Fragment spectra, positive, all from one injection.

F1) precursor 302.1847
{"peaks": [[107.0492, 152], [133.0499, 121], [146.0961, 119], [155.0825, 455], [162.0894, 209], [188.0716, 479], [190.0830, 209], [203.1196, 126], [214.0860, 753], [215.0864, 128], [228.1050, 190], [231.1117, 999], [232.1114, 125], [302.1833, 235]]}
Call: By mass alone: 146.0961 C10H12N+, 107.0492 C7H7O+. tR 103 s.

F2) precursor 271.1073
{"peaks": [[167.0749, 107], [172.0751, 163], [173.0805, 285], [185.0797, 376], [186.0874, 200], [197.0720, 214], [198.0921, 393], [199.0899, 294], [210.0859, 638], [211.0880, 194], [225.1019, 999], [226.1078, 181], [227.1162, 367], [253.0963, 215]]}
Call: C15H15N2O3+; most likely C15H14N2O3 as [M+H]+. No structure assigned. tR 144 s.

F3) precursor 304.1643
{"peaks": [[130.0671, 316], [132.0806, 745, "C9H10N+"], [133.0822, 207], [134.0104, 112], [142.0627, 287], [144.0814, 451, "C10H10N+"], [145.0839, 214], [146.0594, 216, "C9H8NO+"], [159.0930, 999], [160.0938, 182], [170.0607, 306, "C11H8NO+"], [186.1072, 136], [188.0709, 469, "C11H10NO2+"], [287.1470, 180]]}
Call: Ion formula probably C16H22N3O3+. This scan alone may not settle the call. Confidence 0.73. tR 146 s.

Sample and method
Species: Mus musculus
Instrument: impact
Material: caecum tissue
Extract: methanol-water (1:1)
Health: healthy
Method: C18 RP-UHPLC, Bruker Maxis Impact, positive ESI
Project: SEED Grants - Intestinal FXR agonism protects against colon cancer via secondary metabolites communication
